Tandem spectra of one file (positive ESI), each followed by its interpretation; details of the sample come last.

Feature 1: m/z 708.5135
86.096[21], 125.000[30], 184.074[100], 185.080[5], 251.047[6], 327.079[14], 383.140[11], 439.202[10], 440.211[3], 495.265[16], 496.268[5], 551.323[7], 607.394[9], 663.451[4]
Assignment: Formula candidates: C37H75NO9P+ 0.10. Small ions: 86.096 C5H12N+. Retention time: 7.1 min.

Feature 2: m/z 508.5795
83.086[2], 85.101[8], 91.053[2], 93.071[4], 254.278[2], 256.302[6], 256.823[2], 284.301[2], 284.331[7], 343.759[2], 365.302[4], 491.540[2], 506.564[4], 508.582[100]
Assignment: Tentative composition C35H74N+. This scan alone may not settle the call. Retention time: 6.8 min.

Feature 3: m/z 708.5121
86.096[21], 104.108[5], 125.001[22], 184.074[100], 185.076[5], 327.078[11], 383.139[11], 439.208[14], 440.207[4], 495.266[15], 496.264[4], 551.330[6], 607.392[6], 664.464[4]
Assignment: Formula candidates: C37H75NO9P+ 0.11. Small ions: 104.108 C5H14NO+, 86.096 C5H12N+. Retention time: 7.2 min.

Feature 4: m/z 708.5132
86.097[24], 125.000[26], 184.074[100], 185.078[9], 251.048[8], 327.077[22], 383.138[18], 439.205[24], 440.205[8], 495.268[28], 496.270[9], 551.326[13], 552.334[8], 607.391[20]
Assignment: Formula candidates: C37H75NO9P+ 0.13. Small ions: 86.097 C5H12N+. Retention time: 7.0 min.

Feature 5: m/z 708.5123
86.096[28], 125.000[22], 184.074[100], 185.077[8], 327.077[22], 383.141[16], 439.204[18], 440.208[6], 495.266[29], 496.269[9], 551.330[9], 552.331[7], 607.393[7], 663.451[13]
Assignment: Precursor loses C2H7N to 663.451. Small ions: 86.096 C5H12N+. Retention time: 6.9 min.

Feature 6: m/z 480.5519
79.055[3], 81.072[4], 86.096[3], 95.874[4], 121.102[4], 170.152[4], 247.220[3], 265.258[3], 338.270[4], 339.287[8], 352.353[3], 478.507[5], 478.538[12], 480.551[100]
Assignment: Tentative composition C33H70N+. This scan alone may not settle the call. Retention time: 6.7 min.

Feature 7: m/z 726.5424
79.054[37] <C6H7+>, 81.070[47] <C6H9+>, 86.097[32] <C5H12N+>, 91.054[29] <C7H7+>, 93.069[35] <C7H9+>, 95.085[37] <C7H11+>, 107.086[23] <C8H11+>, 119.087[20] <C9H11+>, 121.102[23] <C9H13+>, 125.000[31], 184.074[100], 361.275[36] <C23H37O3+>, 363.289[39] <C23H39O3+>, 364.293[20]
Assignment: Tentative composition C41H77NO7P+. This scan alone may not settle the call. (p = 0.69). Retention time: 7.4 min.

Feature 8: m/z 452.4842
83.086[3] <C6H11+>, 88.075[11] <C4H10NO+>, 93.071[2] <C7H9+>, 95.089[2], 102.094[4], 103.097[2], 116.105[2], 200.201[12] <C12H26NO+>, 214.247[2], 228.233[7] <C14H30NO+>, 228.272[2], 256.259[4], 450.459[4], 452.484[100] <C30H62NO+ precursor>
Assignment: Tentative composition C30H62NO+. (p = 0.62). Retention time: 6.5 min.
Chance of each structure for C30H61NO [M+H]+: N-octadecyldodecanamide, CCCCCCCCCCCCCCCCCCNC(=O)CCCCCCCCCCC, p=0.30; N-tetradecylhexadecanamide, CCCCCCCCCCCCCCCC(=O)NCCCCCCCCCCCCCC, p=0.15; N-hexadecyltetradecanamide, CCCCCCCCCCCCCCCCNC(=O)CCCCCCCCCCCCC, p=0.06; N-dodecyloctadecanamide, CCCCCCCCCCCCCCCCCC(=O)NCCCCCCCCCCCC, p=0.06; something else, p=0.43

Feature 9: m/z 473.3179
86.097[8], 119.082[7], 123.095[7], 147.115[13] <C11H15+>, 173.036[35] <C7H10O3P+>, 249.068[98], 251.078[11], 305.130[36] <C17H22O3P+ (loss of C12H24)>, 306.131[11], 307.149[8] <C17H24O3P+ (loss of C12H22)>, 361.195[100] <C21H30O3P+ (loss of C8H16)>, 362.199[25], 417.255[23] <C25H38O3P+ (loss of C4H8)>, 418.257[17]
Assignment: Likely formula C29H45O3P ([M+H]+, ion C29H46O3P+). Class: Benzene and substituted derivatives. (p = 0.89). Retention time: 5.1 min.
Chance of each structure for C29H45O3P [M+H]+: CC(C)(C)c1ccc(OP(C)(=O)Oc2ccc(C(C)(C)C)cc2C(C)(C)C)c(C(C)(C)C)c1, p=0.25; bis(2,4-ditert-butylphenyl) methyl phosphite, COP(Oc1ccc(C(C)(C)C)cc1C(C)(C)C)Oc1ccc(C(C)(C)C)cc1C(C)(C)C, p=0.14; Cc1cc(C(C)(C)C)c(OP(O)Oc2ccc(C(C)(C)C)cc2C(C)(C)C)c(C(C)(C)C)c1, p=0.11; something else, p=0.50

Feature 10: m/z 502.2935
79.054[100] <C6H7+>, 81.069[22], 83.084[22], 91.053[62], 93.024[18], 93.071[64] <C7H9+>, 95.051[29] <C6H7O+>, 95.087[63] <C7H11+>, 98.985[33], 105.043[41], 147.082[18] <C10H11O+>, 197.121[19], 362.286[47], 363.296[27]
Assignment: Probably LPE 18:1, C23H46NO7P, as [M+Na]+. Another ion of the same compound would help confirm this. (p = 0.73). Retention time: 5.2 min.

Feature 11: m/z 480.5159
83.087[2] <C6H11+>, 85.101[4] <C6H13+>, 88.076[11] <C4H10NO+>, 93.071[2] <C7H9+>, 102.091[6] <C5H12NO+>, 116.107[2] <C6H14NO+>, 128.106[2] <C7H14NO+>, 228.233[4] <C14H30NO+>, 229.236[2], 256.266[11] <C16H34NO+>, 257.269[2], 284.294[3] <C18H38NO+ (loss of C14H28)>, 478.500[8], 480.515[100] <C32H66NO+ precursor>
Assignment: Likely formula C32H65NO ([M+H]+, ion C32H66NO+). Class: Fatty Acyls. (p = 0.95). Retention time: 6.9 min.
Chance of each structure for C32H65NO [M+H]+: N-hexadecylhexadecanamide, CCCCCCCCCCCCCCCCNC(=O)CCCCCCCCCCCCCCC, p=0.30; N-octadecyltetradecanamide, CCCCCCCCCCCCCCCCCCNC(=O)CCCCCCCCCCCCC, p=0.29; N-tetradecyloctadecanamide, CCCCCCCCCCCCCCCCCC(=O)NCCCCCCCCCCCCCC, p=0.03; something else, p=0.38

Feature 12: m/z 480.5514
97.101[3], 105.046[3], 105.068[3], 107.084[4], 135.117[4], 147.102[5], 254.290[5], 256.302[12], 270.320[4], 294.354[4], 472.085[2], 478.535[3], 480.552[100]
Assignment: Tentative composition C33H70N+. Retention time: 6.5 min.

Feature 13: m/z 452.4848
83.086[2] <C6H11+>, 85.104[2], 88.075[17] <C4H10NO+>, 102.092[4] <C5H12NO+>, 140.143[2] <C9H18N+>, 172.169[2] <C10H22NO+>, 186.224[2] <C12H28N+>, 200.203[21] <C12H26NO+>, 228.232[12] <C14H30NO+>, 256.264[10] <C16H34NO+ (loss of C14H28)>, 257.279[3], 284.299[5] <C18H38NO+ (loss of C12H24)>, 351.027[2], 452.486[100] <C30H62NO+ precursor>
Assignment: Tentative composition C30H62NO+. (p = 0.67). Retention time: 6.5 min.
Chance of each structure for C30H61NO [M+H]+: N-octadecyldodecanamide, CCCCCCCCCCCCCCCCCCNC(=O)CCCCCCCCCCC, p=0.30; N-tetradecylhexadecanamide, CCCCCCCCCCCCCCCC(=O)NCCCCCCCCCCCCCC, p=0.11; N-dodecyloctadecanamide, CCCCCCCCCCCCCCCCCC(=O)NCCCCCCCCCCCC, p=0.06; N-hexadecyltetradecanamide, CCCCCCCCCCCCCCCCNC(=O)CCCCCCCCCCCCC, p=0.03; something else, p=0.50

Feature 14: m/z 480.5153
83.088[3], 85.102[3] <C6H13+>, 88.075[8] <C4H10NO+>, 95.085[2] <C7H11+>, 102.091[3] <C5H12NO+>, 130.125[3], 144.140[2] <C8H18NO+>, 186.188[2], 228.234[11] <C14H30NO+>, 256.266[14] <C16H34NO+>, 257.269[4], 284.296[2] <C18H38NO+ (loss of C14H28)>, 478.500[5], 480.514[100] <C32H66NO+ precursor>
Assignment: Likely formula C32H65NO ([M+H]+, ion C32H66NO+). Class: Fatty Acyls. (p = 0.96). Retention time: 6.9 min.
Chance of each structure for C32H65NO [M+H]+: N-hexadecylhexadecanamide, CCCCCCCCCCCCCCCCNC(=O)CCCCCCCCCCCCCCC, p=0.30; N-octadecyltetradecanamide, CCCCCCCCCCCCCCCCCCNC(=O)CCCCCCCCCCCCC, p=0.29; N-tetradecyloctadecanamide, CCCCCCCCCCCCCCCCCC(=O)NCCCCCCCCCCCCCC, p=0.03; something else, p=0.38

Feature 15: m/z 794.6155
86.096[26] <C5H12N+>, 125.000[23], 184.074[100], 185.077[6]
Assignment: Likely formula C46H84NO7P ([M+H]+, ion C46H85NO7P+). Class: Glycerophospholipids. This scan alone may not settle the call. (p = 0.78). Retention time: 6.2 min.

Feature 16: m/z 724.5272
79.054[38] <C6H7+>, 81.070[39] <C6H9+>, 83.086[29] <C6H11+>, 86.097[39] <C5H12N+>, 91.055[33] <C7H7+>, 93.070[36] <C7H9+>, 95.086[39] <C7H11+>, 105.070[45] <C8H9+>, 107.086[20] <C8H11+>, 125.001[46], 184.075[100], 185.076[19], 266.288[18], 361.275[44] <C23H37O3+>
Assignment: Tentative composition C41H75NO7P+. (p = 0.69). Retention time: 6.2 min.

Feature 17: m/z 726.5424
79.054[39] <C6H7+>, 81.069[48] <C6H9+>, 83.085[20] <C6H11+>, 86.097[36] <C5H12N+>, 91.054[30] <C7H7+>, 93.070[23] <C7H9+>, 95.086[36] <C7H11+>, 105.070[19] <C8H9+>, 119.087[24] <C9H11+>, 125.000[27], 184.073[100], 266.285[27] <C18H36N+>, 361.275[34] <C23H37O3+>, 363.289[24] <C23H39O3+>
Assignment: Tentative composition C41H77NO7P+. Class: Glycerophospholipids. This scan alone may not settle the call. (p = 0.79). Retention time: 7.4 min.

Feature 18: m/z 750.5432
79.054[21] <C6H7+>, 81.070[19] <C6H9+>, 83.086[9] <C6H11+>, 86.097[22] <C5H12N+>, 91.054[16] <C7H7+>, 93.070[21] <C7H9+>, 95.086[16] <C7H11+>, 105.068[11] <C8H9+>, 119.086[10] <C9H11+>, 125.000[30], 184.073[100], 185.075[11], 361.273[11] <C23H37O3+>, 750.539[8] <C43H77NO7P+ precursor>
Assignment: Tentative composition C43H77NO7P+. Class: Glycerophospholipids. (p = 0.87). Retention time: 6.2 min.

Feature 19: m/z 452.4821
83.090[2], 85.099[2], 88.076[14] <C4H10NO+>, 89.085[3], 102.096[3], 116.107[3] <C6H14NO+>, 153.901[2], 200.200[6] <C12H26NO+>, 228.233[11] <C14H30NO+>, 256.261[5], 284.295[3] <C18H38NO+ (loss of C12H24)>, 369.963[3], 450.468[4], 452.485[100] <C30H62NO+ precursor>
Assignment: Tentative composition C30H62NO+. (p = 0.69). Retention time: 6.5 min.
Chance of each structure for C30H61NO [M+H]+: N-hexadecyltetradecanamide, CCCCCCCCCCCCCCCCNC(=O)CCCCCCCCCCCCC, p=0.22; N-tetradecylhexadecanamide, CCCCCCCCCCCCCCCC(=O)NCCCCCCCCCCCCCC, p=0.17; N-octadecyldodecanamide, CCCCCCCCCCCCCCCCCCNC(=O)CCCCCCCCCCC, p=0.15; N-dodecyloctadecanamide, CCCCCCCCCCCCCCCCCC(=O)NCCCCCCCCCCCC, p=0.13; something else, p=0.33

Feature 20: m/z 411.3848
79.054[14] <C6H7+>, 81.069[58] <C6H9+>, 94.078[9], 95.049[6] <C6H7O+>, 95.084[11] <C7H11+>, 107.089[8], 109.102[100] <C8H13+>, 125.060[8] <C7H9O2+>, 135.082[6] <C9H11O+>, 148.985[7], 149.011[14], 163.018[6], 184.077[22], 296.298[6]
Assignment: Tentative composition C26H51O3+. This scan alone may not settle the call. (p = 0.81). Retention time: 4.8 min.

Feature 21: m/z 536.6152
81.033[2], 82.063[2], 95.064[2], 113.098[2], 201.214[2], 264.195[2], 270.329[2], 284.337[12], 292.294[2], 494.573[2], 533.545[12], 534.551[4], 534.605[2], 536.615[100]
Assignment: Tentative composition C37H78N+. This scan alone may not settle the call. Retention time: 7.4 min.

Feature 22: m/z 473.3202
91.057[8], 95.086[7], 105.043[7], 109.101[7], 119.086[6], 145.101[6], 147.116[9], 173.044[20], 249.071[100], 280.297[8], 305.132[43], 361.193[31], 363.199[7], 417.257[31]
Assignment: Composition C29H46O3P+; not identified further. This scan alone may not settle the call. Retention time: 5.2 min.

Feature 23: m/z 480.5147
83.085[2] <C6H11+>, 85.103[3] <C6H13+>, 88.075[11] <C4H10NO+>, 95.084[1] <C7H11+>, 102.092[7] <C5H12NO+>, 116.106[3] <C6H14NO+>, 228.235[8] <C14H30NO+>, 229.239[3], 254.252[1], 256.263[12] <C16H34NO+>, 257.266[4], 284.295[3] <C18H38NO+ (loss of C14H28)>, 478.498[5], 480.516[100] <C32H66NO+ precursor>
Assignment: Likely formula C32H65NO ([M+H]+, ion C32H66NO+). Class: Fatty Acyls. (p = 0.97). Retention time: 6.9 min.
Chance of each structure for C32H65NO [M+H]+: N-hexadecylhexadecanamide, CCCCCCCCCCCCCCCCNC(=O)CCCCCCCCCCCCCCC, p=0.30; N-octadecyltetradecanamide, CCCCCCCCCCCCCCCCCCNC(=O)CCCCCCCCCCCCC, p=0.29; N-tetradecyloctadecanamide, CCCCCCCCCCCCCCCCCC(=O)NCCCCCCCCCCCCCC, p=0.03; something else, p=0.38

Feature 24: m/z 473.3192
91.054[6] <C7H7+>, 105.043[8], 119.086[7] <C9H11+>, 132.095[8], 147.114[19], 173.036[33] <C7H10O3P+>, 249.069[100], 250.073[13], 305.130[54] <C17H22O3P+ (loss of C12H24)>, 306.136[9], 361.193[69] <C21H30O3P+ (loss of C8H16)>, 362.199[15], 417.252[8] <C25H38O3P+ (loss of C4H8)>, 473.317[8] <C29H46O3P+ precursor>
Assignment: Likely formula C29H45O3P ([M+H]+, ion C29H46O3P+). Class: Benzene and substituted derivatives. (p = 0.90). Retention time: 5.1 min.
Chance of each structure for C29H45O3P [M+H]+: CC(C)(C)c1ccc(OP(C)(=O)Oc2ccc(C(C)(C)C)cc2C(C)(C)C)c(C(C)(C)C)c1, p=0.25; bis(2,4-ditert-butylphenyl) methyl phosphite, COP(Oc1ccc(C(C)(C)C)cc1C(C)(C)C)Oc1ccc(C(C)(C)C)cc1C(C)(C)C, p=0.14; Cc1cc(C(C)(C)C)c(OP(O)Oc2ccc(C(C)(C)C)cc2C(C)(C)C)c(C(C)(C)C)c1, p=0.11; something else, p=0.50

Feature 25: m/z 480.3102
81.069[27] <C6H9+>, 83.087[51] <C6H11+>, 93.066[13], 94.075[16], 105.046[19], 153.130[21], 184.077[14], 242.288[15], 337.274[40] <C21H37O3+ (loss of C2H10NO4P)>, 339.292[100] <C21H39O3+ (loss of C2H8NO4P)>, 340.290[34], 350.306[13] <C22H40NO2+ (loss of CH7O5P)>, 464.524[25], 480.304[17] <C23H47NO7P+ precursor>
Assignment: Tentative composition C23H47NO7P+. Class: Glycerophospholipids. (p = 0.74). Retention time: 5.1 min.

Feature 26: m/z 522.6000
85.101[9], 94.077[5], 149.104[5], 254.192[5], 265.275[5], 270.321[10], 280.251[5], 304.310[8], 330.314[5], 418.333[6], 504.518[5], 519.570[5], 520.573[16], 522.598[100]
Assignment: Composition C36H76N+; not identified further. This scan alone may not settle the call. Retention time: 6.6 min.

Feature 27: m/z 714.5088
81.070[5] <C6H9+>, 83.085[4], 86.096[19] <C5H12N+>, 93.070[4], 95.084[5] <C7H11+>, 125.001[14], 184.074[100], 185.079[3], 264.270[11] <C18H34N+>, 573.487[13] <C37H65O4+ (loss of C2H8NO4P)>, 574.489[8]
Assignment: Tentative composition C39H73NO8P+. (p = 0.82). Retention time: 5.5 min.

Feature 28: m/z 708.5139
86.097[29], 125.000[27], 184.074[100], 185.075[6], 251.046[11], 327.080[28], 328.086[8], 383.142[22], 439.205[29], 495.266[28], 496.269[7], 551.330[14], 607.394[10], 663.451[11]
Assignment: Formula candidates: C37H75NO9P+ 0.18. Precursor loses C2H7N to 663.451. Small ions: 86.097 C5H12N+. Retention time: 7.0 min.

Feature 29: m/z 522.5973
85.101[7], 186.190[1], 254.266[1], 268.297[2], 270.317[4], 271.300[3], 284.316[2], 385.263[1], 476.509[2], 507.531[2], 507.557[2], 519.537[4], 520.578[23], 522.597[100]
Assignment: Tentative composition C36H76N+. Retention time: 7.1 min.

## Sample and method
Organism or sample type: Mus musculus
MS platform: maXis
Study: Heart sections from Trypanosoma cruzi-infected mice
